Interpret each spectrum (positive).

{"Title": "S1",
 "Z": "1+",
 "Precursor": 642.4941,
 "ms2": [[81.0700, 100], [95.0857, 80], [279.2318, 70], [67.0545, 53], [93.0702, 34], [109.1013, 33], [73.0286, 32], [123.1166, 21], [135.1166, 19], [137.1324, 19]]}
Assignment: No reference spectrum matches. Candidate ion formulas, none certain: C36H68NO8+ (score 0.66, explains 97%). If C36H68NO8+: fragment formulas: 279.2318 C18H31O2+, 137.1324 C10H17+, 135.1166 C10H15+, 123.1166 C9H15+, 109.1013 C8H13+, 95.0857 C7H11+, 93.0702 C7H9+, 81.0700 C6H9+, 73.0286 C3H5O2+, 67.0545 C5H7+. Retention time: 7.6 min.

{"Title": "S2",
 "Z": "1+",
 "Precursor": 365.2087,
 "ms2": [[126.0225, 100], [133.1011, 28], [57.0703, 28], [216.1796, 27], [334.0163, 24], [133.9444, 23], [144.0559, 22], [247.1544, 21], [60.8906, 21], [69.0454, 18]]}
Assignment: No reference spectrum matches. Formula: undetermined. By mass alone: 133.1011 C10H13+, 69.0454 C3H5N2+, 57.0703 C4H9+. Retention time: 6.4 min.

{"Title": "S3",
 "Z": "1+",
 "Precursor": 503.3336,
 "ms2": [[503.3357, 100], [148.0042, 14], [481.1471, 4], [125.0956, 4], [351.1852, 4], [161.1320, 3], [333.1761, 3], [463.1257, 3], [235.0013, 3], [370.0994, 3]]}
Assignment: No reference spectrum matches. Formula: undetermined. By mass alone: 161.1320 C12H17+. Retention time: 6.5 min.

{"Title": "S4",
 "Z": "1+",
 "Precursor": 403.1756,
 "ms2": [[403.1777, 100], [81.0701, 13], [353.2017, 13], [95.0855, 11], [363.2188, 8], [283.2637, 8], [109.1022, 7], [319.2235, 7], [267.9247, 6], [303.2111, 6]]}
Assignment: Tentative composition C22H27O7+. The call may need more than this one scan. Retention time: 6.9 min.

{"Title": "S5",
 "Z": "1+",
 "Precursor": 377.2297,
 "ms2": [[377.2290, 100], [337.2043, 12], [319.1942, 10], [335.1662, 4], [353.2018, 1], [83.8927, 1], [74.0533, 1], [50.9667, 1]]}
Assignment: Tentative composition C20H34NaO5+. Another ion of the same compound would help confirm this. Retention time: 6.7 min.

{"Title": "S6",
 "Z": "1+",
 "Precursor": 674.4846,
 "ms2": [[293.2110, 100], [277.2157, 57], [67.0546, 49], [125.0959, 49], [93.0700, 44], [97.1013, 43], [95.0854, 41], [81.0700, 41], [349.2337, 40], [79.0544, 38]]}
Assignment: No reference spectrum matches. Candidate ion formulas, none certain: C36H68NO10+ (score 0.45, explains 95%). By mass alone: 97.1013 C7H13+, 95.0854 C7H11+, 93.0700 C7H9+, 81.0700 C6H9+, 79.0544 C6H7+, 67.0546 C5H7+. Retention time: 6.3 min.

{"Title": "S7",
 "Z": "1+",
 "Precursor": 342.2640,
 "ms2": [[293.2105, 100, "C18H29O3+ (CH7NO lost)"], [264.2681, 19, "C18H34N+ (CH2O4 lost)"], [294.2140, 11], [71.0858, 9, "C5H11+"], [125.0961, 7, "C8H13O+"], [99.0804, 6, "C6H11O+"], [307.2258, 6, "C19H31O3+ (H2O + NH3 lost)"], [97.1012, 6, "C7H13+"], [193.1222, 5], [83.0856, 5, "C6H11+"]]}
Assignment: A weak lead: FA 18:3;O2 methyl ester, C19H32O4, [M+NH4]+. Confidence 0.51. Retention time: 6.8 min.

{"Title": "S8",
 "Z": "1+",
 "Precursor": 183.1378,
 "ms2": [[183.1380, 100, "C11H19O2+ (precursor)"], [113.9637, 59], [71.0130, 52, "C3H3O2+ (C8H16 lost)"], [113.0597, 22, "C6H9O2+ (C5H10 lost)"], [131.9743, 16], [81.0700, 13, "C6H9+ (C5H10O2 lost)"], [57.0703, 13, "C4H9+ (C7H10O2 lost)"], [99.0440, 12, "C5H7O2+ (C6H12 lost)"], [141.9585, 11], [95.0855, 10, "C7H11+ (C4H8O2 lost)"]]}
Assignment: Ion C11H19O2+, likely [M+H]+ of C11H18O2; structure open. Confidence 0.94. Retention time: 6.8 min.

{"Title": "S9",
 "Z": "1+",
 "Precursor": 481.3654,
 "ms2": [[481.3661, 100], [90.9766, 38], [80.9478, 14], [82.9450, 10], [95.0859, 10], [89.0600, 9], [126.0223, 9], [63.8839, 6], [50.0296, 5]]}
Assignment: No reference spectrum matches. Formula: undetermined. By mass alone: 95.0859 C7H11+, 89.0600 C4H9O2+. Commonly read as 89.0600 (polyethylene glycol unit), though other structures fit. Retention time: 7.9 min.

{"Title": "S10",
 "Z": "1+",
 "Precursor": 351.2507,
 "ms2": [[351.2504, 100, "C19H36NaO4+ (precursor)"], [151.0967, 47, "C6H15O4+"], [89.0598, 38], [71.0859, 24, "C5H11+"], [57.0703, 20, "C4H9+"], [85.1011, 11, "C6H13+"], [90.9765, 8], [133.0859, 8], [319.2277, 3], [152.0993, 3]]}
Assignment: Ion C19H36NaO4+, likely [M+Na]+ of C19H36O4; structure open. Confidence 0.74. Retention time: 7.2 min.

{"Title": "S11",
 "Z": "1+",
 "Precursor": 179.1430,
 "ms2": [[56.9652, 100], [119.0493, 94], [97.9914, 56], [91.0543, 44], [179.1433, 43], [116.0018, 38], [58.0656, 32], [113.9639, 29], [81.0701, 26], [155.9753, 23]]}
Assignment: Ion formula C12H19O+; adduct and structure open. Retention time: 7.4 min.

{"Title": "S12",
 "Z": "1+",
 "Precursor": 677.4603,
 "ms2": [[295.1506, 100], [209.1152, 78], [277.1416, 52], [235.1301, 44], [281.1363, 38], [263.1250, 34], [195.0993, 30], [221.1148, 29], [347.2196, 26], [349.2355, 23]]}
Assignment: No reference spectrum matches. Candidate ion formulas, none certain: C37H66NaO9+ (score 0.12, explains 88%). Retention time: 7.8 min.

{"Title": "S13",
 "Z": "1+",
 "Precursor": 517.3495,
 "ms2": [[517.3504, 100, "C29H50NaO6+ (precursor)"], [219.0631, 12, "C10H12NaO4+"], [485.3220, 12, "C28H46NaO5+ (CH4O lost)"], [321.2776, 6], [89.0599, 5]]}
Assignment: Tentative composition C29H50NaO6+. Confidence 0.82. Retention time: 7.4 min.

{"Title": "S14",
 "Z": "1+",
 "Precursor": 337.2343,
 "ms2": [[337.2347, 100, "C18H34NaO4+ (precursor)"], [319.2258, 21, "C18H32NaO3+ (H2O lost)"], [206.1152, 19], [95.0854, 15, "C7H11+"], [67.0545, 13, "C5H7+"], [57.0702, 13, "C4H9+"], [235.1688, 12, "C15H23O2+ (C3H11NaO2 lost)"], [85.0648, 12, "C5H9O+"], [107.0855, 12, "C8H11+"], [69.0702, 6, "C5H9+"]]}
Assignment: Tentative composition C18H34NaO4+. Confidence 0.55. Retention time: 6.3 min.

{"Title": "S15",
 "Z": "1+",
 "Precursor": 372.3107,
 "ms2": [[90.9768, 100], [81.0701, 38, "C6H9+"], [305.2477, 32, "C20H33O2+ (CH9NO2 lost)"], [95.0855, 32, "C7H11+"], [67.0547, 24, "C5H7+"], [121.1011, 21, "C9H13+"], [107.0856, 13, "C8H11+"], [69.0704, 12, "C5H9+"], [83.0858, 11, "C6H11+"], [139.1118, 11, "C9H15O+"]]}
Assignment: Tentative composition C21H42NO4+. Confidence 0.55. Retention time: 7.2 min.

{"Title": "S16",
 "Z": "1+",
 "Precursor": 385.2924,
 "ms2": [[385.2929, 100, "C20H42NaO5+ (precursor)"], [345.2391, 11], [109.1011, 9, "C8H13+"], [324.3268, 8], [95.0855, 8, "C7H11+"], [81.0701, 5, "C6H9+"], [119.0856, 4, "C9H11+"], [121.1012, 4, "C9H13+"], [93.0698, 3, "C7H9+"], [161.1327, 3, "C12H17+"]]}
Assignment: Tentative composition C20H42NaO5+. Another ion of the same compound would help confirm this. Confidence 0.71. Retention time: 6.9 min.

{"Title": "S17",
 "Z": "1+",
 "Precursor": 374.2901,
 "ms2": [[83.0856, 100, "C6H11+"], [137.0962, 86, "C9H13O+"], [95.0856, 47, "C7H11+"], [125.0962, 46, "C8H13O+"], [293.2108, 44, "C18H29O3+ (C2H11NO2 lost)"], [307.2263, 43, "C19H31O3+ (CH9NO2 lost)"], [115.1118, 42, "C7H15O+"], [109.1012, 41, "C8H13+"], [133.1013, 40, "C10H13+"], [55.0547, 35, "C4H7+"]]}
Assignment: Ion C20H40NO5+, likely [M+NH4]+ of C20H36O5; structure open. Confidence 0.81. Retention time: 6.9 min.

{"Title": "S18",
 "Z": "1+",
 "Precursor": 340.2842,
 "ms2": [[321.2422, 100], [291.1948, 89], [277.2158, 68, "C18H29O2+ (C2H9NO lost)"], [322.2451, 53], [273.1843, 49], [99.0804, 48, "C6H11O+"], [245.1898, 43, "C17H25O+ (C3H13NO2 lost)"], [193.1223, 42], [71.0858, 39, "C5H11+"], [175.1119, 30, "C12H15O+ (C8H23NO2 lost)"]]}
Assignment: Tentative composition C20H38NO3+. Confidence 0.77. Retention time: 6.6 min.

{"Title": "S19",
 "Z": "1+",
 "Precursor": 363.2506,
 "ms2": [[363.2516, 100, "C20H36NaO4+ (precursor)"], [57.0704, 2, "C4H9+"], [149.0237, 2], [90.9768, 2], [173.1176, 1, "C9H17O3+ (C11H19NaO lost)"], [67.0546, 1, "C5H7+"], [107.0855, 1, "C8H11+"], [95.0857, 1, "C7H11+"], [277.2165, 1, "C18H29O2+ (C2H7NaO2 lost)"], [99.0801, 1, "C6H11O+"]]}
Assignment: Tentative composition C20H36NaO4+. Confidence 0.54. Retention time: 6.2 min.
Structure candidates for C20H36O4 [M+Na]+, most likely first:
methyl 11-methoxy-11-(3-pentyloxiran-2-yl)undec-9-enoate, CCCCCC1OC1C(C=CCCCCCCCC(=O)OC)OC, p=8%
CCCCCC1OC1CC1OC1CCCCCCCC(=O)OCC, p=4%
other, p=88%

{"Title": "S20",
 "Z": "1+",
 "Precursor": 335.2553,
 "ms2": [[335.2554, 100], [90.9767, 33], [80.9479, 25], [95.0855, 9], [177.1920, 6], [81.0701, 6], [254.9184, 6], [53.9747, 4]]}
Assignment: Ion formula C19H36NaO3+; adduct and structure open. Another ion of the same compound would help confirm this. Retention time: 7.4 min.

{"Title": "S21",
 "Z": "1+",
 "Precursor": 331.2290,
 "ms2": [[81.0701, 100, "C6H9+"], [87.0263, 89], [95.0856, 72, "C7H11+"], [149.0598, 71, "C9H9O2+ (C12H22O lost)"], [313.2192, 65], [67.0546, 63, "C5H7+"], [69.0702, 56, "C5H9+"], [267.1256, 51], [109.1012, 51, "C8H13+"], [295.2089, 45]]}
Assignment: Tentative composition C21H31O3+. Confidence 0.80. Retention time: 6.3 min.

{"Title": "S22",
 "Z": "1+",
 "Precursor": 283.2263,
 "ms2": [[169.1223, 100, "C10H17O2+ (C7H14O lost)"], [242.2841, 68], [57.0703, 25, "C4H9+"], [139.1119, 24, "C9H15O+ (C8H16O2 lost)"], [81.0701, 24, "C6H9+"], [237.2211, 22, "C16H29O+ (CH2O2 lost)"], [69.0702, 21, "C5H9+"], [95.0855, 20, "C7H11+ (C10H20O3 lost)"], [155.1432, 19, "C10H19O+ (C7H12O2 lost)"], [265.2160, 19, "C17H29O2+ (H2O lost)"]]}
Assignment: Tentative composition C17H31O3+. Possibly formed in the source. Confidence 0.86. Retention time: 6.5 min.

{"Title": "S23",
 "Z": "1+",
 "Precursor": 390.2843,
 "ms2": [[193.1223, 100, "C12H17O2+ (C8H23NO4 lost)"], [291.1949, 77, "C18H27O3+ (C2H13NO3 lost)"], [149.0236, 36, "C8H5O3+"], [367.1570, 30], [349.1467, 26], [71.0859, 21, "C5H11+"], [323.2228, 19, "C19H31O4+ (CH9NO2 lost)"], [203.1280, 19, "C10H19O4+ (C10H21NO2 lost)"], [165.0910, 18, "C10H13O2+"], [349.2360, 17]]}
Assignment: Tentative composition C20H40NO6+. Confidence 0.70. Retention time: 6.6 min.

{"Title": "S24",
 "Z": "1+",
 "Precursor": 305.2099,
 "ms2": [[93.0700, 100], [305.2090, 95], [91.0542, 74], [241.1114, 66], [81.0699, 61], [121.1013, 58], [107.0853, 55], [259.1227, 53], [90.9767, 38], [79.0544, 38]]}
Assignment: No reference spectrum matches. Formula: undetermined. By mass alone: 121.1013 C9H13+, 107.0853 C8H11+, 93.0700 C7H9+, 91.0542 C7H7+, 81.0699 C6H9+, 79.0544 C6H7+. Commonly read as 91.0542 (benzyl or tropylium), though other structures fit. Retention time: 6.4 min.

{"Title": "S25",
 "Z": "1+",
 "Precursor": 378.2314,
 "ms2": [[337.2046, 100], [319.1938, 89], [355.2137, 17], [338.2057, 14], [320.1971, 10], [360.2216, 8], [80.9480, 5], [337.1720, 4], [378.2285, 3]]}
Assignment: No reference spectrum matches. Candidate ion formulas, none certain: C18H36NO5S+ (score 0.23, explains 52%). Retention time: 6.6 min.

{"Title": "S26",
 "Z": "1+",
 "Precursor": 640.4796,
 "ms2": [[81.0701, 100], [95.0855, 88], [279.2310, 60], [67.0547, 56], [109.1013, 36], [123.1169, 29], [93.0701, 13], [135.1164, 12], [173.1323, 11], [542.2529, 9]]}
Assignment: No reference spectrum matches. Candidate ion formulas, none certain: C36H66NO8+ (score 0.37, explains 93%). By mass alone: 173.1323 C13H17+, 135.1164 C10H15+, 123.1169 C9H15+, 109.1013 C8H13+, 95.0855 C7H11+, 93.0701 C7H9+, 81.0701 C6H9+, 67.0547 C5H7+. Retention time: 7.7 min.

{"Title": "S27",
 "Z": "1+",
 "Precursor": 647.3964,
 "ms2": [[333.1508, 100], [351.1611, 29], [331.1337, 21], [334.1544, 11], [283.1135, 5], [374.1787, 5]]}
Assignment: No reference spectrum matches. Formula: undetermined. Retention time: 6.3 min.

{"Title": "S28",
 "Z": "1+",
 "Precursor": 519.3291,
 "ms2": [[519.3315, 100, "C28H48NaO7+ (precursor)"], [211.0948, 43, "C9H16NaO4+"], [331.2243, 29, "C19H32NaO3+ (C9H16O4 lost)"], [81.0699, 7, "C6H9+"], [127.8796, 6], [90.9763, 6], [198.0511, 6], [109.0433, 6], [52.9781, 4]]}
Assignment: Tentative composition C28H48NaO7+. Confidence 0.73. Retention time: 7.6 min.

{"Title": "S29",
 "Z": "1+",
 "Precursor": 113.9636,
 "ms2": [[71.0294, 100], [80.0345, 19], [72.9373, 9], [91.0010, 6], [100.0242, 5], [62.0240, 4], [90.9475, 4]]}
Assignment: Reads as iron adduct ion (FeC2H4NO+). This scan alone may not settle the call. Confidence 0.94. Retention time: 6.7 min.

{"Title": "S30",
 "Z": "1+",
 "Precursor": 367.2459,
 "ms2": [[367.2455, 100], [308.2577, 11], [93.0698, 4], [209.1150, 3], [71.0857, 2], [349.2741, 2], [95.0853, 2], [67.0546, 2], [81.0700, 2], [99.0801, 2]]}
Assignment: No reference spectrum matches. Formula: undetermined. By mass alone: 95.0853 C7H11+, 93.0698 C7H9+, 81.0700 C6H9+, 71.0857 C5H11+, 67.0546 C5H7+. Retention time: 6.3 min.

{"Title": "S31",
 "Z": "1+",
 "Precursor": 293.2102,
 "ms2": [[277.2156, 100], [93.0698, 69, "C7H9+"], [71.0859, 54, "C5H11+"], [81.0699, 53, "C6H9+"], [119.0856, 50, "C9H11+ (C9H18O3 lost)"], [133.1009, 48, "C10H13+ (C8H16O3 lost)"], [107.0854, 48, "C8H11+ (C10H18O3 lost)"], [151.1119, 46, "C10H15O+ (C8H14O2 lost)"], [95.0857, 41, "C7H11+ (C11H18O3 lost)"], [79.0545, 39, "C6H7+"]]}
Assignment: Ion formula C18H29O3+; adduct and structure open. Possibly formed in the source. Confidence 1.00. Retention time: 6.8 min.

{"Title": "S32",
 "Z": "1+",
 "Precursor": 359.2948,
 "ms2": [[319.2242, 100], [95.0855, 57, "C7H11+"], [135.1167, 48, "C10H15+"], [81.0700, 44, "C6H9+"], [121.1013, 37, "C9H13+"], [149.1325, 33, "C11H17+"], [359.2945, 30, "C24H39O2+ (precursor)"], [107.0858, 25, "C8H11+"], [109.1011, 24, "C8H13+"], [163.1482, 19, "C12H19+ (C12H20O2 lost)"]]}
Assignment: [M+H-H2O]+ of C24H40O3; best candidate, uncertain: Lithocholic acid, CC(CCC(=O)O)C1CCC2C3CCC4CC(O)CCC4(C)C3CCC12C. Class: Steroids and steroid derivatives. Confidence 0.58. Retention time: 6.7 min.
Structure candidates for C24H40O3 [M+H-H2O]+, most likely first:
Lithocholic acid, CC(CCC(=O)O)C1CCC2C3CCC4CC(O)CCC4(C)C3CCC12C, p=58%
CC(CCC(=O)O)C1CCC2C3CCC4CCCC(O)C4(C)C3CCC12C, p=4%
7alpha-Hydroxy-5beta-cholan-24-oic Acid, CC(CCC(=O)O)C1CCC2C3C(O)CC4CCCCC4(C)C3CCC12C, p=3%
other, p=35%

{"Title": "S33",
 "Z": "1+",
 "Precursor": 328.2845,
 "ms2": [[279.2317, 100, "C18H31O2+ (CH7NO lost)"], [153.1276, 50, "C10H17O+ (C9H21NO2 lost)"], [95.0855, 29, "C7H11+"], [69.0703, 29, "C5H9+"], [135.1168, 27, "C10H15+ (C9H23NO3 lost)"], [81.0701, 25, "C6H9+"], [261.2216, 21, "C18H29O+ (CH9NO2 lost)"], [67.0546, 18, "C5H7+"], [109.1012, 17, "C8H13+"], [107.0858, 16, "C8H11+"]]}
Assignment: A weak lead: FA 18:2;O methyl ester, C19H34O3, [M+NH4]+. Confidence 0.57. Retention time: 7.8 min.

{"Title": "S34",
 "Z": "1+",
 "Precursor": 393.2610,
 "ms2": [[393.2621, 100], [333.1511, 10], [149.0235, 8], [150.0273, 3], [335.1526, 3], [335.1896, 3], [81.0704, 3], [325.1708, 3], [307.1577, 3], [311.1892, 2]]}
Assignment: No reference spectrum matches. Formula: undetermined. By mass alone: 81.0704 C6H9+. Retention time: 6.3 min.

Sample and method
Source: Mus musculus
Instrument: Q Exactive
Preparation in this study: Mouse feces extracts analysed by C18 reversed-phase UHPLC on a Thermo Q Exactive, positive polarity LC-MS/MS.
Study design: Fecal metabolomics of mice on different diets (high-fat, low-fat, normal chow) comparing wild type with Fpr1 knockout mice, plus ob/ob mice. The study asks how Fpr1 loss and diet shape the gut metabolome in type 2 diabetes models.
Material: feces
Medium: high-fat diet
Project: SEED - Fpr1
Accession: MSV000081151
